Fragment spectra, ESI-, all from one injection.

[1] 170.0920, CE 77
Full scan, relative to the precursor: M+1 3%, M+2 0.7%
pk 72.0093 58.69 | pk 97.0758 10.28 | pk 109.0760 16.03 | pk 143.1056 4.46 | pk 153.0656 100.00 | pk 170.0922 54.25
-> Precursor loses NH3 to 153.0656. It comes off at 5.5 min.

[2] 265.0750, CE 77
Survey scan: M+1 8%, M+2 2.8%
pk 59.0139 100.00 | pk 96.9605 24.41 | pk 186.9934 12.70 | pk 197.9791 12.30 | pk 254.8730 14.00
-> Tentative composition C10H17O6S-. It comes off at 5.5 min.
Assigned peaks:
  m/z 59.0139 C2H3O2-
  m/z 96.9605 HO4S- loss of C10H16O2

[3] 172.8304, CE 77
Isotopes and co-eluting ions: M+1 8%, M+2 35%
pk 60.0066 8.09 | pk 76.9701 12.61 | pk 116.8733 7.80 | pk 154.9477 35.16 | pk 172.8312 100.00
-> Likely inorganic or metal-containing ion. It comes off at 5.5 min.

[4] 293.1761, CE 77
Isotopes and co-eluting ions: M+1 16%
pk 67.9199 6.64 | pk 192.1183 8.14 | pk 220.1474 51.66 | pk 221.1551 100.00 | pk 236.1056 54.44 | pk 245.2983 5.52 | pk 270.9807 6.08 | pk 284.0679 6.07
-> Formula candidates: C17H25O4- 0.87. If right, neutral C15H22O2, [M+CH3COO]-. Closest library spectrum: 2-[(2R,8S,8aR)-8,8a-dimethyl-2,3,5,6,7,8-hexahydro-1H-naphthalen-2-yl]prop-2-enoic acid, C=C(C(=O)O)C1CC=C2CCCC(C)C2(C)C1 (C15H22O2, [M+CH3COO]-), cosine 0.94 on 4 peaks; too weak to name it. It comes off at 5.5 min.

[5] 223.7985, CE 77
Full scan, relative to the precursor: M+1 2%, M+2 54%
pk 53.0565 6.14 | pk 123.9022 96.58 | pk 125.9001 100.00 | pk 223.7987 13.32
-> Likely inorganic or metal-containing ion. This scan alone may not settle the call. It comes off at 5.5 min.

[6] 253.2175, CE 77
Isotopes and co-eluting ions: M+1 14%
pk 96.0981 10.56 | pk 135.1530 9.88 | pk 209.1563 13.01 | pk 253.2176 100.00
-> Ion C16H29O2-, likely [M-H]- of C16H30O2; structure open. It comes off at 5.5 min.

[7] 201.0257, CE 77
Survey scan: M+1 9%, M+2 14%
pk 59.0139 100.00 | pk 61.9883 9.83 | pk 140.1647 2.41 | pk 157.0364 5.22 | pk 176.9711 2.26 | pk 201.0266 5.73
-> Formula candidates: C5H13O4S2- 0.13. It comes off at 5.5 min.

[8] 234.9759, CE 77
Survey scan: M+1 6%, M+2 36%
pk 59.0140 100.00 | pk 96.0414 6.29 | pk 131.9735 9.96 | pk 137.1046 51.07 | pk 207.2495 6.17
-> Likely inorganic or metal-containing ion. This scan alone may not settle the call. It comes off at 5.5 min.

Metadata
Sample origin: Escherichia coli
Mass spectrometer: Thermo Orbitrap Exploris 240
Strain: clinical isolate
Treatment: untreated growth control
Material: bacterial cell pellet
Time: 4 h
Project: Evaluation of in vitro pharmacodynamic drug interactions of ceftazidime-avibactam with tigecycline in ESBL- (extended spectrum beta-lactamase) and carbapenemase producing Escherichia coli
